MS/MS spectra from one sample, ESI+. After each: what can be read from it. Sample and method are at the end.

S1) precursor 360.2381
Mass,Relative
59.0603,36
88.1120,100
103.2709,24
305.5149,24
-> Best ion formula, uncertain: C18H34NO6+. This scan alone may not settle the call. The spectrum may be mixed. Retention time: 18.0 min. Collision energy 30.
Peak assignments: 88.1120 = C5H14N+

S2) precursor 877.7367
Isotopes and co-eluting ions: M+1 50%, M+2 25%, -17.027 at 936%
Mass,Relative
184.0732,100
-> Probably PC 41:0, C49H98NO8P, as [M+NH4]+. Retention time: 18.0 min. Collision energy 30.
Peak assignments: 184.0732 = C5H15NO4P+

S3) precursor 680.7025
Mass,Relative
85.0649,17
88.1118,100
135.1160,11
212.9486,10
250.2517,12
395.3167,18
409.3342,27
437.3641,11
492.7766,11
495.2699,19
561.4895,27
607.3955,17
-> Small ions: 88.1118 C5H14N+, 85.0649 C5H9O+. Ranked ion formulas (unconfirmed): C43H90N3O2+ 0.14. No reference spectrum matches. The spectrum may be mixed. Retention time: 18.0 min. Collision energy 30.

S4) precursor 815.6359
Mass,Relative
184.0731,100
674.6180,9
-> Ion formula C46H89NO8P+; adduct and structure open. The selected precursor is its M+1 isotope peak. The spectrum may be mixed. Retention time: 18.0 min. Collision energy 30.

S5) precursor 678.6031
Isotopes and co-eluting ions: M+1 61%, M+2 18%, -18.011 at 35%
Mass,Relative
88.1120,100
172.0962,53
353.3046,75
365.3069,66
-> Best ion formula, uncertain: C42H80NO5+. Retention time: 18.0 min. Collision energy 30.
Peak assignments: 172.0962 = C8H14NO3+; 353.3046 = C22H41O3+; 365.3069 = C26H39N+•

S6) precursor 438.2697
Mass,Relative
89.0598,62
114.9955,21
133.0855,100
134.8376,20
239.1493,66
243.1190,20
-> Best ion formula, uncertain: C20H40NO9+. This spectrum alone may not be enough to confirm it. The spectrum may be mixed. Retention time: 18.0 min. Collision energy 30.
Peak assignments: 89.0598 = C4H9O2+; 133.0855 = C6H13O3+; 239.1493 = C10H23O6+

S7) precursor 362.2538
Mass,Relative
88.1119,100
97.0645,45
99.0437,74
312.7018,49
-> Best ion formula, uncertain: C18H36NO6+. The spectrum may be mixed. Retention time: 18.0 min. Collision energy 30.
Peak assignments: 88.1119 = C5H14N+; 97.0645 = C6H9O+; 99.0437 = C5H7O2+

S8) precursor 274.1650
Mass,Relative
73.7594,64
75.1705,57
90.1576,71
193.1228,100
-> Best ion formula, uncertain: C13H24NO5+. This scan alone may not settle the call. The spectrum may be mixed. Retention time: 18.0 min. Collision energy 30.

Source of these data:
Source: Caenorhabditis elegans
Mass spectrometer: Thermo Orbitrap ID-X Tribrid
Study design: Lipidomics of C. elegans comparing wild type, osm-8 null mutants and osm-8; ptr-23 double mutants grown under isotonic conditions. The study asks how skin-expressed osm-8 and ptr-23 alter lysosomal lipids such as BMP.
Medium: NGM plates with OP50, 51 mM NaCl
Genotype: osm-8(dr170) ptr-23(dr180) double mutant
Material: whole worms (day 1 adults)
Method: positive mode lipidomics, C18
Time: day 1 adult
Data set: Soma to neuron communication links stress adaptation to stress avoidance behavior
